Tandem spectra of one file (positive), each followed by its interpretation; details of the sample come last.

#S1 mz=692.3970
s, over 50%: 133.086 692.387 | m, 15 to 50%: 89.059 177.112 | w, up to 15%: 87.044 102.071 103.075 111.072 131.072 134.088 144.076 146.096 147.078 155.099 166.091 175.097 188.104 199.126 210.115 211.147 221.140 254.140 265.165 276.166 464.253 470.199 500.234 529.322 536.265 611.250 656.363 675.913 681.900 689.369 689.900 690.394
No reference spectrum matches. No formula scored well. Fragments with one fitting formula: 144.076 C5H10N3O2+, 89.059 C4H9O2+, 87.044 C4H7O2+. Often a marker: 89.059 (polyethylene glycol unit); isomers are possible. Eluted at 4.3 min.

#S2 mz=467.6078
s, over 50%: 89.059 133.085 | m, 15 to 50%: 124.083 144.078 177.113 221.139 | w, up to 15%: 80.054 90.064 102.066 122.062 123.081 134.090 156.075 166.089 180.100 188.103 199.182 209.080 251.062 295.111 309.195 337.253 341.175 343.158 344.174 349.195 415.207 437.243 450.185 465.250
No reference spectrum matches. No formula scored well. Fragments with one fitting formula: 123.081 C8H11O+, 89.059 C4H9O2+. Often a marker: 89.059 (polyethylene glycol unit); isomers are possible. Eluted at 4.3 min.

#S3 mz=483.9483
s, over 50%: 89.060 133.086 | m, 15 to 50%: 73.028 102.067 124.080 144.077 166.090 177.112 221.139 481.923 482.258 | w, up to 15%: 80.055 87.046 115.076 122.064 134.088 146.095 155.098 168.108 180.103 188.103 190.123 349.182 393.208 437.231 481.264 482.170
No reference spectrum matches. No formula scored well. Fragments with one fitting formula: 89.060 C4H9O2+, 73.028 C3H5O2+. Often a marker: 89.060 (polyethylene glycol unit); isomers are possible. Eluted at 4.3 min.

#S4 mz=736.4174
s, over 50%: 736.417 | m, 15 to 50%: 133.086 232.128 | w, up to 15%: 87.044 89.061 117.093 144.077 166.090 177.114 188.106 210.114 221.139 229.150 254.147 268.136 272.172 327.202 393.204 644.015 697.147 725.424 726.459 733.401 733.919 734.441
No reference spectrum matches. No formula scored well. Fragments with one fitting formula: 89.061 C4H9O2+, 87.044 C4H7O2+. Often a marker: 89.061 (polyethylene glycol unit); isomers are possible. Eluted at 4.3 min.

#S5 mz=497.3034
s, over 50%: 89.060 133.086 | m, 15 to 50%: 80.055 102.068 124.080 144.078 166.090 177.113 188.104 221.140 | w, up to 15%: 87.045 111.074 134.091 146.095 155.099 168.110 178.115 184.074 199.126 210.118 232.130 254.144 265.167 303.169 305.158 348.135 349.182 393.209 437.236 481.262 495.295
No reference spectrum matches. No formula scored well. Fragments with one fitting formula: 89.060 C4H9O2+, 87.045 C4H7O2+. Often a marker: 89.060 (polyethylene glycol unit); isomers are possible. Eluted at 4.3 min.

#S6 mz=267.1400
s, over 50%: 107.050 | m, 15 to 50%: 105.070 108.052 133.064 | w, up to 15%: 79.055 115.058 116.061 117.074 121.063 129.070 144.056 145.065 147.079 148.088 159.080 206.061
C18H19O2+; most likely C18H18O2 as [M+H]+. No structure assigned. Eluted at 4.4 min.
Assigned peaks: 79.055 C6H7+ | 105.070 C8H9+ | 107.050 C7H7O+ | 129.070 C10H9+ | 145.065 C10H9O+ | 159.080 C11H11O+
Chance of each structure for C18H18O2 [M+H]+: 4b,5,6,10b,11,12-hexahydrochrysene-2,8-diol, Oc1ccc2c(c1)CCC1c3ccc(O)cc3CCC21 (0.08) | Oc1ccc2c(c1)CCC1(C2)Cc2ccc(O)cc2C1 (0.05) | Oc1ccc2c(c1)CC1(CC2)Cc2ccc(O)cc2C1 (0.04) | other (0.83)

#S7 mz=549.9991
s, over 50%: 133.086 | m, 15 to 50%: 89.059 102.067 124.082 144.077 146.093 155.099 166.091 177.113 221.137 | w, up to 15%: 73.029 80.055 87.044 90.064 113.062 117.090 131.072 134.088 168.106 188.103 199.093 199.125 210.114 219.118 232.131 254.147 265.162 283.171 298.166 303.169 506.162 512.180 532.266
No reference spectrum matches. No formula scored well. Fragments with one fitting formula: 89.059 C4H9O2+, 87.044 C4H7O2+, 73.029 C3H5O2+. Often a marker: 89.059 (polyethylene glycol unit); isomers are possible. Eluted at 4.4 min.

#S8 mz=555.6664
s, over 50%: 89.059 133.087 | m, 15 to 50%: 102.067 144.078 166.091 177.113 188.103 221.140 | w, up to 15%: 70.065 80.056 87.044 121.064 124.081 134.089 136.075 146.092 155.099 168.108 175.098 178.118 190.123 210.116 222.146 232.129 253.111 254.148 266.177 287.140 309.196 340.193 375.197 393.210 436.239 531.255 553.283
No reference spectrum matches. No formula scored well. Fragments with one fitting formula: 146.092 C5H12N3O2+, 89.059 C4H9O2+, 87.044 C4H7O2+, 70.065 C4H8N+. Often a marker: 89.059 (polyethylene glycol unit); isomers are possible. Eluted at 4.4 min.

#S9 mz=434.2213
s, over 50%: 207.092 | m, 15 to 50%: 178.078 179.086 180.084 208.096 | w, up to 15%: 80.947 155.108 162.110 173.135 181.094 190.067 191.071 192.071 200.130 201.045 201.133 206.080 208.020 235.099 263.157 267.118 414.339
The ion is C24H28N5O3+. Likely class: Carboxylic acids and derivatives. Eluted at 4.7 min.
Assigned peaks: 155.108 C9H15O2+ | 178.078 C14H10+• | 179.086 C14H11+ | 190.067 C14H8N+ | 191.071 C11H11O3+ | 200.130 C10H18NO3+ | 206.080 C9H10N4O2+• | 207.092 C14H11N2+ | 235.099 C14H11N4+
Chance of each structure: Valeryl-4-hydroxyvalsartan, CC(O)CCC(=O)N(Cc1ccc(-c2ccccc2-c2nn[nH]n2)cc1)C(C(=O)O)C(C)C as [M+H-H2O]+ (0.30) | C=CCCC(=O)N(Cc1ccc(-c2ccccc2-c2nn[nH]n2)cc1)C(C(=O)O)C(C)C as [M+H]+ (0.14) | other (0.56)

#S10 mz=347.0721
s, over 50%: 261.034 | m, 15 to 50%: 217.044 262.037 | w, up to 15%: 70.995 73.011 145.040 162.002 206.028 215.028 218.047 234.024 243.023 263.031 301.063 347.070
[M+H]+ of C16H14N2O5S; best candidate, uncertain: Cc1nc(-c2ccc(OCC(C)C(=O)O)c(C#N)c2)sc1C(=O)O. Likely class: Azoles. Eluted at 4.9 min.
Assigned peaks: 145.040 C8H5N2O+ | 217.044 C11H9N2OS+ | 261.034 C12H9N2O3S+ | 347.070 C16H15N2O5S+ (precursor)
Chance of each structure for C16H14N2O5S [M+H]+: Cc1nc(-c2ccc(OCC(C)C(=O)O)c(C#N)c2)sc1C(=O)O (0.62) | CCC(Oc1ccc(-c2nc(C)c(C(=O)O)s2)cc1C#N)C(=O)O (in silico) (0.04) | other (0.34)

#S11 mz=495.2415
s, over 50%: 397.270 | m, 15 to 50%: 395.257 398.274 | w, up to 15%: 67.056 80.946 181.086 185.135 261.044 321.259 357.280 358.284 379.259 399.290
Likely Ursodeoxycholic acid 3-sulfate, CC(CCC(=O)O)C1CCC2C3C(O)CC4CC(OS(=O)(=O)O)CCC4(C)C3CCC12C or a close isomer (C24H40O7S, [M+Na]+). Likely class: Steroids and steroid derivatives. Eluted at 5.2 min.
Assigned peaks: 181.086 C10H13O3+ | 261.044 C10H13O6S+ | 357.280 C22H38NaO2+ | 397.270 C24H38NaO3+ | 399.290 C24H40NaO3+
Chance of each structure for C24H40O7S [M+Na]+: CC(CCC(=O)O)C1CCC2C3CCC4CC(OS(=O)(=O)O)CCC4(C)C3CC(O)C12C (0.10) | deoxycholic acid 12-sulfate, CC(CCC(=O)O)C1CCC2C3CCC4CC(O)CCC4(C)C3CC(OS(=O)(=O)O)C12C (0.05) | Ursodeoxycholic acid 3-sulfate, CC(CCC(=O)O)C1CCC2C3C(O)CC4CC(OS(=O)(=O)O)CCC4(C)C3CCC12C (0.04) | other (0.81)

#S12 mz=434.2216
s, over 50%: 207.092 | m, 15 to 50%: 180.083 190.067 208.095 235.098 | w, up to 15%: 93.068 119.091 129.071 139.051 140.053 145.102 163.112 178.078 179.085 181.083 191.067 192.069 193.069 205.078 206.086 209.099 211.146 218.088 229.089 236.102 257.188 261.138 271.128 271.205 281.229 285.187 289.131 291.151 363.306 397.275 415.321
The ion is C24H28N5O3+. Eluted at 5.5 min.
Assigned peaks: 178.078 C14H10+• | 190.067 C14H8N+ | 206.086 C14H10N2+• | 207.092 C14H11N2+ | 235.098 C14H11N4+ | 289.131 C14H17N4O3+
Chance of each structure: Valeryl-4-hydroxyvalsartan, CC(O)CCC(=O)N(Cc1ccc(-c2ccccc2-c2nn[nH]n2)cc1)C(C(=O)O)C(C)C as [M+H-H2O]+ (0.30) | C=CCCC(=O)N(Cc1ccc(-c2ccccc2-c2nn[nH]n2)cc1)C(C(=O)O)C(C)C as [M+H]+ (0.27) | other (0.43)

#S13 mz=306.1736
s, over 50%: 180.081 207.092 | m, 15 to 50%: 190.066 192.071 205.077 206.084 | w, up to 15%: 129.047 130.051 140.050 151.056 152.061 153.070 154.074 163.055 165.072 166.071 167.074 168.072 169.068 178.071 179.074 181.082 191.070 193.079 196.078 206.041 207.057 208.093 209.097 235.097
C18H20N5+; most likely C18H19N5 as [M+H]+. No structure assigned. Likely class: Benzene and substituted derivatives. Eluted at 5.7 min.
Assigned peaks: 153.070 C12H9+ | 180.081 C13H10N+ | 190.066 C14H8N+ | 205.077 C14H9N2+ | 206.084 C14H10N2+• | 207.092 C14H11N2+

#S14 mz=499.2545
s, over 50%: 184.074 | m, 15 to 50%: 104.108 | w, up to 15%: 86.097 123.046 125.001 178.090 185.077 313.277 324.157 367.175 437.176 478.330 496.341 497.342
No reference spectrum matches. No formula scored well. Fragments with one fitting formula: 104.108 C5H14NO+, 86.097 C5H12N+. Often a marker: 104.108 (choline); isomers are possible. Eluted at 6.7 min.

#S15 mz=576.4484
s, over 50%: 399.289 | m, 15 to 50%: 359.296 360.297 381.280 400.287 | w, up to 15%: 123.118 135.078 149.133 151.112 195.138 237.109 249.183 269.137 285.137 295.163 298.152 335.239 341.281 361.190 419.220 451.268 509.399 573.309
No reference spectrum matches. No formula scored well. Fragments with one fitting formula: 149.133 C11H17+, 123.118 C9H15+. Eluted at 7.3 min.

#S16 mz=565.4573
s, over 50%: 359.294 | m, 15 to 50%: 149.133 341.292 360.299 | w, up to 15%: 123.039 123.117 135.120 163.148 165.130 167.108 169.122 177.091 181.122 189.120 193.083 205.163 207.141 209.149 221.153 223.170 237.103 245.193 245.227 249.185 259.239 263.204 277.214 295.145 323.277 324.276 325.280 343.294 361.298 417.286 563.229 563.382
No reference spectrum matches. No formula scored well. Fragments with one fitting formula: 149.133 C11H17+, 123.117 C9H15+. Eluted at 7.3 min.

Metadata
Source: Homo sapiens
MS platform: maXis
Clinical group: Crohn's disease
Material: feces
Title: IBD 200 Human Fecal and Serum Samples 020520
Keywords: human, fecal, IBD
Repository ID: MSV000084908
